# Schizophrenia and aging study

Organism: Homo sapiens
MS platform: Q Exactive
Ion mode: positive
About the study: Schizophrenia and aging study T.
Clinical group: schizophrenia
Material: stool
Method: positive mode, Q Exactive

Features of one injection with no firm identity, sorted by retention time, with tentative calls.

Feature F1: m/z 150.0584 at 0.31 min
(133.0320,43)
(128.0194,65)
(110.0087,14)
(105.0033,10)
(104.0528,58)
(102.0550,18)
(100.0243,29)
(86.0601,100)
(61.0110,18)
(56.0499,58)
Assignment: [M+H]+ of C5H11NO2S; best candidate, uncertain: Methionine, CSCCC(N)C(=O)O. Class: Carboxylic acids and derivatives.
Peak formulas, by exact mass: 56.0499 = C3H6N+ | 61.0110 = C2H5S+ | 86.0601 = C4H8NO+ | 102.0550 = C4H8NO2+ | 104.0528 = C4H10NS+ | 133.0320 = C5H9O2S+
Possible structures for C5H11NO2S [M+H]+ (probability): Methionine, CSCCC(N)C(=O)O: 0.56 | other: 0.44

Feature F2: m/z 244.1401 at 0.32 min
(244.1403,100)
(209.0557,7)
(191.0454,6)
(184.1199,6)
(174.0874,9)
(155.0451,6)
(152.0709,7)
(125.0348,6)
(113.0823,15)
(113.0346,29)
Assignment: Precursor loses C2H4O2 to 184.1199. Fragments with one fitting formula: 174.0874 C6H12N3O3+, 155.0451 C6H7N2O3+, 125.0348 C5H5N2O2+, 113.0823 C4H9N4+, 113.0346 C4H5N2O2+. Tentative formulas, best first: C9H18N5O3+ (78% of fragment height).

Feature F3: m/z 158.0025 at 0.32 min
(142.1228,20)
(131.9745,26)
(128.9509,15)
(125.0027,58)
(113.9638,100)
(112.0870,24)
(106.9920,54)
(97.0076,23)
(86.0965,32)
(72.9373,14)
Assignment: Reads as inorganic or metal-containing ion.

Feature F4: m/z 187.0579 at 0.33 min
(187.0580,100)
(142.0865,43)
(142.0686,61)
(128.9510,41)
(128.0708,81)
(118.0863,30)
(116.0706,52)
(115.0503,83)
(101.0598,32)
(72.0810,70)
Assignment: Fragments with one fitting formula: 115.0503 C4H7N2O2+, 101.0598 C5H9O2+.

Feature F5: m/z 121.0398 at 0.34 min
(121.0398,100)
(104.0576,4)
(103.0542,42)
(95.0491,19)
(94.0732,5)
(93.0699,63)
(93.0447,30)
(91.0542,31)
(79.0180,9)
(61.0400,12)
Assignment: Composition C6H5N2O+; not identified further.

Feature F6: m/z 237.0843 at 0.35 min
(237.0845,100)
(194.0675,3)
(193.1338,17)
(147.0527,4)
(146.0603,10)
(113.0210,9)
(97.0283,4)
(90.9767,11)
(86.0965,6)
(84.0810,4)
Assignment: Best ion formula, uncertain: C9H14N2NaO4+. Another ion of the same compound would help confirm this.
Peak formulas, by exact mass: 84.0810 = C5H10N+ | 86.0965 = C5H12N+ | 97.0283 = C5H5O2+ | 113.0210 = C3H6NaO3+ | 146.0603 = C9H8NO+ | 147.0527 = C6H8N2NaO+ | 237.0845 = C9H14N2NaO4+ precursor

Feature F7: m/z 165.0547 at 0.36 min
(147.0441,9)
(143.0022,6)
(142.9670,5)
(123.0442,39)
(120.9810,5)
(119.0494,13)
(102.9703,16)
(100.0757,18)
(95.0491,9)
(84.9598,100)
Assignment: Composition C9H9O3+; not identified further. Some main peaks are unassigned, so the spectrum may be mixed.

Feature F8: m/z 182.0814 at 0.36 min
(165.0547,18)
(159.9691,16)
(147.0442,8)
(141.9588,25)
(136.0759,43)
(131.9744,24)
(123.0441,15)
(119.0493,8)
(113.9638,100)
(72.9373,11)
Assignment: Composition C9H12NO3+; not identified further. Some main peaks are unassigned, so the spectrum may be mixed.

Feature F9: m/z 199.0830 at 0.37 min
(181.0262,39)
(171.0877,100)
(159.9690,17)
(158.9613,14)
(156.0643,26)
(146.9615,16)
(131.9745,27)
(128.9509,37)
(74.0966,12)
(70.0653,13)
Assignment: Ion C7H11N4O3+, likely [M+H]+ of C7H10N4O3; structure open. Some main peaks are unassigned, so the spectrum may be mixed.

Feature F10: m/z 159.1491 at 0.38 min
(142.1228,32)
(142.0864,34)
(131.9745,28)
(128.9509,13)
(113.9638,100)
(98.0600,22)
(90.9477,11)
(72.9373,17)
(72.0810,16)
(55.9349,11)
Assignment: [M+H]+ of C8H18N2O, probably C3:0 Cadaverine, CCC(=O)NCCCCCN. Some main peaks are unassigned, so the spectrum may be mixed.

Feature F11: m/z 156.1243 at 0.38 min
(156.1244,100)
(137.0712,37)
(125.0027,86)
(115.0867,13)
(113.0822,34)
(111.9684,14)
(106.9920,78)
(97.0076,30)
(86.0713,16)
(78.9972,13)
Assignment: Best ion formula, uncertain: C6H14N5+. Another ion of the same compound would help confirm this. Some main peaks are unassigned, so the spectrum may be mixed.

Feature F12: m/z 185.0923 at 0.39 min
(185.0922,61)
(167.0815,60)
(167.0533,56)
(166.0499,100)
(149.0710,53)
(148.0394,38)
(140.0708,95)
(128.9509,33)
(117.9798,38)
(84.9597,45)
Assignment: Composition C8H13N2O3+; not identified further. A better scan would help confirm this. Some main peaks are unassigned, so the spectrum may be mixed.

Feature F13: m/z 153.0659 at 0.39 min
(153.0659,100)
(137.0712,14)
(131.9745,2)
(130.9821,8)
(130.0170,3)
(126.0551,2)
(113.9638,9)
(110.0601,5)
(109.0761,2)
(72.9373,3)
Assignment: Composition C7H9N2O2+; not identified further.

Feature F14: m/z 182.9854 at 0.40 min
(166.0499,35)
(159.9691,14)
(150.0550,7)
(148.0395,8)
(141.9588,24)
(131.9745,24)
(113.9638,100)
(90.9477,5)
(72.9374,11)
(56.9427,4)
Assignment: Reads as inorganic or metal-containing ion.

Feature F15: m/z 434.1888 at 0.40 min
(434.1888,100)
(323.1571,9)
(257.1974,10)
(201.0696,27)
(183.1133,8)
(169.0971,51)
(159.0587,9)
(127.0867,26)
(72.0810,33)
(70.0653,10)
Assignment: Ion C17H32N5O4S2+, likely [M+H]+ of C17H31N5O4S2; structure open.
Peak formulas, by exact mass: 70.0653 = C4H8N+ | 72.0810 = C4H10N+ | 127.0867 = C6H11N2O+ | 159.0587 = C6H11N2OS+ | 169.0971 = C8H13N2O2+ | 183.1133 = C9H15N2O2+ | 257.1974 = C12H25N4O2+ | 323.1571 = C12H27N4O2S2+ | 434.1888 = C17H32N5O4S2+ precursor

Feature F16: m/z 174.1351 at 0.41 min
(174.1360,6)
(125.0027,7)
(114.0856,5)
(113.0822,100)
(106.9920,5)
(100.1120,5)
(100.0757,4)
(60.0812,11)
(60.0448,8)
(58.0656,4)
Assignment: Fragments with one fitting formula: 113.0822 C4H9N4+. Tentative formulas, best first: C6H16N5O+ (65% of fragment height).

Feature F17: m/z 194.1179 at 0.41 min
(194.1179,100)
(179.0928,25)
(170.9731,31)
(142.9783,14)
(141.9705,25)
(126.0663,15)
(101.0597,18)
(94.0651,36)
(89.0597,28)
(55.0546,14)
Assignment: Best ion formula, uncertain: C11H16NO2+. A better scan would help confirm this.

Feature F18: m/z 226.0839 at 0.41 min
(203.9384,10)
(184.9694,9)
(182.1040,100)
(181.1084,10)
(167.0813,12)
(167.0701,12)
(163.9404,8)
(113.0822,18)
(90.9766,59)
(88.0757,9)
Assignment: Best ion formula, uncertain: C12H13NNaO2+. Another ion of the same compound would help confirm this. Some main peaks are unassigned, so the spectrum may be mixed.

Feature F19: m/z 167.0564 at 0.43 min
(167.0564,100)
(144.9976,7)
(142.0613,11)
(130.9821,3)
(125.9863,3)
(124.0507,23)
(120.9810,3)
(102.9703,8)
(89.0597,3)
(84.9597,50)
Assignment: Ion C6H7N4O2+, likely [M+H]+ of C6H6N4O2; structure open.

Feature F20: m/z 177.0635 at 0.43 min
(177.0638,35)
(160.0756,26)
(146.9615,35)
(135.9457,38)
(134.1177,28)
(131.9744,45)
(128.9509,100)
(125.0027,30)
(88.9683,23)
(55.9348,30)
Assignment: Composition C7H10N2NaO2+; not identified further. Another ion of the same compound would help confirm this. Some main peaks are unassigned, so the spectrum may be mixed.

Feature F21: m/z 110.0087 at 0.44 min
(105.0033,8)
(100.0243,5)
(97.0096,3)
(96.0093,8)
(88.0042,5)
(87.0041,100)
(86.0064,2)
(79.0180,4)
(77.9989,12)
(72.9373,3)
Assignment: Reads as magnesium adduct ion (MgC3H4NO2+).

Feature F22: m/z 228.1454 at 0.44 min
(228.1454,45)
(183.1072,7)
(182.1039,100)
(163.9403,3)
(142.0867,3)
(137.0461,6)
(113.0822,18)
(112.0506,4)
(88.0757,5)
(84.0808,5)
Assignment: Precursor loses C2H6O to 182.1039. Fragments with one fitting formula: 113.0822 C4H9N4+. Tentative formulas, best first: C9H18N5O2+ (69% of fragment height).

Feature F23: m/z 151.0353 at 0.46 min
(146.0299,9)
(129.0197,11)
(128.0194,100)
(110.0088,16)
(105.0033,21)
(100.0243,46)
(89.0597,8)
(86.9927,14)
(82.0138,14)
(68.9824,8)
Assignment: Reads as magnesium adduct ion (MgC5H7N2O2+).

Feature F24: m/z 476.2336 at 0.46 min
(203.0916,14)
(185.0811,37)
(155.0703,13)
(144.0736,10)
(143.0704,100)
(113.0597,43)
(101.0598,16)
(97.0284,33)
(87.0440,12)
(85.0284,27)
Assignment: Ion C18H38NO13+, likely [M+NH4]+ of C18H34O13; structure open.
Peak formulas, by exact mass: 85.0284 = C4H5O2+ | 87.0440 = C4H7O2+ | 97.0284 = C5H5O2+ | 101.0598 = C5H9O2+ | 113.0597 = C6H9O2+ | 143.0704 = C7H11O3+ | 155.0703 = C8H11O3+ | 185.0811 = C9H13O4+ | 203.0916 = C9H15O5+

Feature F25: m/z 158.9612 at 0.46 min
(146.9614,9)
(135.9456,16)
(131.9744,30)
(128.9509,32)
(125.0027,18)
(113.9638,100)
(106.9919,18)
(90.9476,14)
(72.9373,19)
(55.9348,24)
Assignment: Reads as inorganic or metal-containing ion.

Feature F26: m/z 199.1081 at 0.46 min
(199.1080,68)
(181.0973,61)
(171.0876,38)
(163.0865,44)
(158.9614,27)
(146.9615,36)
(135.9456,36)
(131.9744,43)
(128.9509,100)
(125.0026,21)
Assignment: Ion C9H15N2O3+, likely [M+H]+ of C9H14N2O3; structure open. Some main peaks are unassigned, so the spectrum may be mixed.

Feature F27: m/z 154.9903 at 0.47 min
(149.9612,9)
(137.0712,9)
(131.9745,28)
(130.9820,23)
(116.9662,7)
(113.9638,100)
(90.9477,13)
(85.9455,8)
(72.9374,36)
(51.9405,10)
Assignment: Reads as inorganic or metal-containing ion.

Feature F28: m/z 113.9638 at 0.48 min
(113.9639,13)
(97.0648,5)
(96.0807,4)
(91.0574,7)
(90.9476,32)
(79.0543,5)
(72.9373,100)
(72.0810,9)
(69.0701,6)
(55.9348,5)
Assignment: Reads as iron adduct ion (FeC2H4NO+).

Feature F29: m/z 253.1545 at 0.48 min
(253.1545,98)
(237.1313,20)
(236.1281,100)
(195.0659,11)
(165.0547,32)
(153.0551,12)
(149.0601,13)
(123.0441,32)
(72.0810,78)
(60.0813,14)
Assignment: [M+H]+ of C13H20N2O3, probably N-(4-aminobutyl)-3-(3,4-dihydroxyphenyl)propanimidic acid, NCCCCNC(=O)CCc1ccc(O)c(O)c1. Class: Phenols.
Peak formulas, by exact mass: 60.0813 = C3H10N+ | 72.0810 = C4H10N+ (piece *CCCCN) | 123.0441 = C7H7O2+ (piece *Cc1ccc(O)c(O)c1) | 149.0601 = C9H9O2+ | 153.0551 = C8H9O3+ | 165.0547 = C9H9O3+ (piece *C(=O)CCc1ccc(O)c(O)c1) | 236.1281 = C13H18NO3+ | 253.1545 = C13H21N2O3+ precursor
Possible structures for C13H20N2O3 [M+H]+ (probability): N-(4-aminobutyl)-3-(3,4-dihydroxyphenyl)propanimidic acid, NCCCCNC(=O)CCc1ccc(O)c(O)c1: 0.73 | other: 0.27

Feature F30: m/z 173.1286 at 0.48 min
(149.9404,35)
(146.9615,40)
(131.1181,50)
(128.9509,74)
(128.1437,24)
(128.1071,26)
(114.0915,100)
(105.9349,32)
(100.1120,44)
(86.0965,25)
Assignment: [M+H]+ of C8H16N2O2; best candidate, uncertain: N-(4-acetamidobutyl)acetamide, CC(=O)NCCCCNC(C)=O. Some main peaks are unassigned, so the spectrum may be mixed.

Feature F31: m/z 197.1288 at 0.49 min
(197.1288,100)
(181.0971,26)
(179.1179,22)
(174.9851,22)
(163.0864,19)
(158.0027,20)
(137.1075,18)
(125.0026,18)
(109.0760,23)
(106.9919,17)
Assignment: Ion C10H17N2O2+, likely [M+H]+ of C10H16N2O2; structure open. A better scan would help confirm this.
Peak formulas, by exact mass: 109.0760 = C6H9N2+ | 137.1075 = C8H13N2+ | 163.0864 = C9H11N2O+ | 179.1179 = C10H15N2O+ | 181.0971 = C9H13N2O2+ | 197.1288 = C10H17N2O2+ precursor

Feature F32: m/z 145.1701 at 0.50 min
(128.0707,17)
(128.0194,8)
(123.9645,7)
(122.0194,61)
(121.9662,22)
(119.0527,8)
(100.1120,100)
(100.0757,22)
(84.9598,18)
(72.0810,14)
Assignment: Ion C8H21N2+, likely [M+H]+ of C8H20N2; structure open. Some main peaks are unassigned, so the spectrum may be mixed.

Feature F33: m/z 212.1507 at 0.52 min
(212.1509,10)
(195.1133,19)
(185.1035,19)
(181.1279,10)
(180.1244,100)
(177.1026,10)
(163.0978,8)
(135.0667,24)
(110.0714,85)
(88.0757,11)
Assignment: Ion C9H18N5O+, likely [M+H]+ of C9H17N5O; structure open.
Peak formulas, by exact mass: 88.0757 = C4H10NO+ | 110.0714 = C5H8N3+ | 135.0667 = C6H7N4+ | 163.0978 = C8H11N4+ | 180.1244 = C8H14N5+ | 212.1509 = C9H18N5O+ precursor

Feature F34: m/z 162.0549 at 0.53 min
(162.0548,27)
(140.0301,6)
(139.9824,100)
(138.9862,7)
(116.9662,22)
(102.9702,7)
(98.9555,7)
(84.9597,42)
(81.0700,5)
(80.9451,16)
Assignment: Reads as magnesium adduct ion (MgC3H12N3OS+).
